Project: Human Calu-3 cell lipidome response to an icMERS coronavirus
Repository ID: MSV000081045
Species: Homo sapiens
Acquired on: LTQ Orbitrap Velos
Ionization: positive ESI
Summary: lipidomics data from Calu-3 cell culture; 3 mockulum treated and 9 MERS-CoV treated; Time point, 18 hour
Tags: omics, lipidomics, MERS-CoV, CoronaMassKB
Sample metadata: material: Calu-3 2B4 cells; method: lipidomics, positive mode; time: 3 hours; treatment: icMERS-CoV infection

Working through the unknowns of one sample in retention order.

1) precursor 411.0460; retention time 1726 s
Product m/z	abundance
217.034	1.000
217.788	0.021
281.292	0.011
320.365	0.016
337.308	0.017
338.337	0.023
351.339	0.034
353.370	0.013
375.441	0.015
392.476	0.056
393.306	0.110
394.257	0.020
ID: Tentative formulas, best first: C22H12NaO7+, score 0.11. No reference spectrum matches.

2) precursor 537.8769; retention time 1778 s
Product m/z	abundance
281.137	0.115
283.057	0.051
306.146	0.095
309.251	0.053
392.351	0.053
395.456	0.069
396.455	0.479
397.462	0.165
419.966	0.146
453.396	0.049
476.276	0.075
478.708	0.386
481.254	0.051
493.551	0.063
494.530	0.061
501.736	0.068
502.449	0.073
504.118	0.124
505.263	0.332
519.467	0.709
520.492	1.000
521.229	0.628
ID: Likely inorganic or metal-containing ion. A better scan would help confirm this.

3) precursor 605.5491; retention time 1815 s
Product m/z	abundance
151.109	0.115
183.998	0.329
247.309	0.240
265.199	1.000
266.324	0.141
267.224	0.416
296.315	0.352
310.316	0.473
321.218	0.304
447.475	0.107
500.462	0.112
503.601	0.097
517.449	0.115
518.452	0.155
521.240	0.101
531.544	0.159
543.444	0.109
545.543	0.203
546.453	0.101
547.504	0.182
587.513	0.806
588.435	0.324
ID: Ion formula C39H73O4+; adduct and structure open. A better scan would help confirm this.

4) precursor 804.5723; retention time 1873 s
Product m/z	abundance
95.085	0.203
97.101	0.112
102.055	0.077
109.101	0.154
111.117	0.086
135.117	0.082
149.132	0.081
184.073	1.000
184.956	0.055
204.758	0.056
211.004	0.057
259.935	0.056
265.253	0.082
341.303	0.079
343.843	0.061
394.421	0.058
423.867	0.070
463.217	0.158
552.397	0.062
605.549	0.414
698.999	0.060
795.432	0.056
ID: Likely formula C43H82NO10P ([M+H]+, ion C43H83NO10P+). Likely class: Glycerophospholipids.
Annotated peaks: 95.085: C7H11+; 97.101: C7H13+; 102.055: C4H8NO2+; 109.101: C8H13+; 111.117: C8H15+; 135.117: C10H15+; 149.132: C11H17+; 184.073: C5H15NO4P+; 265.253: C18H33O+; 605.549: C39H73O4+
Ranked candidates for C43H82NO10P [M+H]+: PT(18:0/18:1(9Z)), CCCCCCCCC=CCCCCCCCC(=O)OC(COC(=O)CCCCCCCCCCCCCCCCC)COP(=O)(O)OC(C)C(N)C(=O)O: 20%; none of these: 80%

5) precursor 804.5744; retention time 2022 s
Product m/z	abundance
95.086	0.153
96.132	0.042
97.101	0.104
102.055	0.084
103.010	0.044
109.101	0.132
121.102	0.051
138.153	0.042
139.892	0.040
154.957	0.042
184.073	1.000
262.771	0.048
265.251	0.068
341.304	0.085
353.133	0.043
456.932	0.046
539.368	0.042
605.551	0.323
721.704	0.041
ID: Likely formula C43H82NO10P ([M+H]+, ion C43H83NO10P+). Likely class: Glycerophospholipids. A better scan would help confirm this.
Annotated peaks: 95.086: C7H11+; 97.101: C7H13+; 102.055: C4H8NO2+; 109.101: C8H13+; 121.102: C9H13+; 184.073: C5H15NO4P+; 341.304: C21H41O3+; 605.551: C39H73O4+
Ranked candidates for C43H82NO10P [M+H]+: CCCCCCCCC=CCCCCCCCC(=O)OC(COC(=O)CCCCCCCCCCCCCCCCC)COP(=O)(O)OCCNCC(=O)O: 25%; PT(18:0/18:1(9Z)), CCCCCCCCC=CCCCCCCCC(=O)OC(COC(=O)CCCCCCCCCCCCCCCCC)COP(=O)(O)OC(C)C(N)C(=O)O: 9%; CCCCCCCCC=CCCCCCCCC(=O)OC(COC(=O)CCCCCCCCCCCCCCCCC)COP(=O)(O)OCC(NC)C(=O)O: 3%; none of these: 63%

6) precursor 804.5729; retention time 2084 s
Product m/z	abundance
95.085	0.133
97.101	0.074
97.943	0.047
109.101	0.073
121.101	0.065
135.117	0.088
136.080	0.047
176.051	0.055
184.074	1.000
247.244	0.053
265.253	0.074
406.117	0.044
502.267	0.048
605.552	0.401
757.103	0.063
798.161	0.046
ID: Small ions: 135.117 C10H15+, 121.101 C9H13+, 109.101 C8H13+, 97.101 C7H13+, 95.085 C7H11+. Formula: undetermined. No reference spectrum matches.

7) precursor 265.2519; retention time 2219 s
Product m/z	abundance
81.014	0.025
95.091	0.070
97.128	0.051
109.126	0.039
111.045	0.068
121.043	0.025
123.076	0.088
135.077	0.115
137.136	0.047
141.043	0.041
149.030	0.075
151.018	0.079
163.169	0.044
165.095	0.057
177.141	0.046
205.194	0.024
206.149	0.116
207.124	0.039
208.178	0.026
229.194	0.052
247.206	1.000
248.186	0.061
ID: Ion formula C18H33O+; adduct and structure open. A better scan would help confirm this. Much of the strong signal is not assigned to this ion.

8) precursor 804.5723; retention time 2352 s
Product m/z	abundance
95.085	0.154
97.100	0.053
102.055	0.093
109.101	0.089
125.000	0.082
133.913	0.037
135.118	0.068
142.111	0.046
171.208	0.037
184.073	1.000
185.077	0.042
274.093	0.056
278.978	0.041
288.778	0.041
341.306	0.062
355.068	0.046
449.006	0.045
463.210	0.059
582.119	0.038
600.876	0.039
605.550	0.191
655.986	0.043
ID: Best ion formula, uncertain: C43H83NO10P+.
Annotated peaks: 95.085: C7H11+; 97.100: C7H13+; 102.055: C4H8NO2+; 109.101: C8H13+; 125.000: C2H6O4P+; 184.073: C5H15NO4P+; 274.093: C11H16NO7+; 341.306: C21H41O3+; 463.210: C21H36O9P+; 605.550: C39H73O4+
Ranked candidates for C43H82NO10P [M+H]+: CCCCCCCCC=CCCCCCCCC(=O)OC(COC(=O)CCCCCCCCCCCCCCCCC)COP(=O)(O)OCCNCC(=O)O: 15%; none of these: 85%

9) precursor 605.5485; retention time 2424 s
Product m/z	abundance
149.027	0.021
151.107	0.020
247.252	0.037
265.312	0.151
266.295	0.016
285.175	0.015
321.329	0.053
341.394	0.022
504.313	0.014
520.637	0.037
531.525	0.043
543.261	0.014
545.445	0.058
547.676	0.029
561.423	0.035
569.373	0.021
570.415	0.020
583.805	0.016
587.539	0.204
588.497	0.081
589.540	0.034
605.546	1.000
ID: Precursor loses H2O to 587.539. Small ions: 151.107 C5H15N2O3+. Formula: undetermined. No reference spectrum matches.

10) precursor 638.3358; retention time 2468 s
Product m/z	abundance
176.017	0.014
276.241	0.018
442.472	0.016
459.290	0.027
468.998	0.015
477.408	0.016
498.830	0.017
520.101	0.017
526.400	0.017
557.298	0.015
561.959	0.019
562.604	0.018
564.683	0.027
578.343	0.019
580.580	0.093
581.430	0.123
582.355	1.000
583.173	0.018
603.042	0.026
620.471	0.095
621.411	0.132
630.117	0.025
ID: Best ion formula, uncertain: C33H54NO7P2+. Another ion of the same compound would help confirm this.

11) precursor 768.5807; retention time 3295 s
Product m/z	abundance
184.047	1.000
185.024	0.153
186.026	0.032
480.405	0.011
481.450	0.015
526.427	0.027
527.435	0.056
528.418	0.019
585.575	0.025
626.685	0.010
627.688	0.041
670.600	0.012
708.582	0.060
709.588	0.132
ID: Best ion formula, uncertain: C44H81NO7P+. What was isolated is the M+2 isotope of that ion.

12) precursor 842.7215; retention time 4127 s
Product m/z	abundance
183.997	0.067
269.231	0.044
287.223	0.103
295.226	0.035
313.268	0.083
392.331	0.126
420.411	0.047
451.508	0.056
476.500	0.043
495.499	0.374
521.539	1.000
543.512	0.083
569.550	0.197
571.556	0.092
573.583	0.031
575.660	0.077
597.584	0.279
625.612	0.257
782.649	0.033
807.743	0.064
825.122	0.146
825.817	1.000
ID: Best ion formula, uncertain: C53H96NO6+.

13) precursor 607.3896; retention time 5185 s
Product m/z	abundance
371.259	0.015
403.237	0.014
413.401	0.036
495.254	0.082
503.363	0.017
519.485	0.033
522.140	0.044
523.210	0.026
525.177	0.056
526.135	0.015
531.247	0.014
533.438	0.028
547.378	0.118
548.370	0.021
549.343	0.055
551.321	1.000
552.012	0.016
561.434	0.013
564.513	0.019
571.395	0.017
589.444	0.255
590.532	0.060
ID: Best ion formula, uncertain: C38H56O4P+. A better scan would help confirm this. Much of the strong signal is not assigned to this ion.
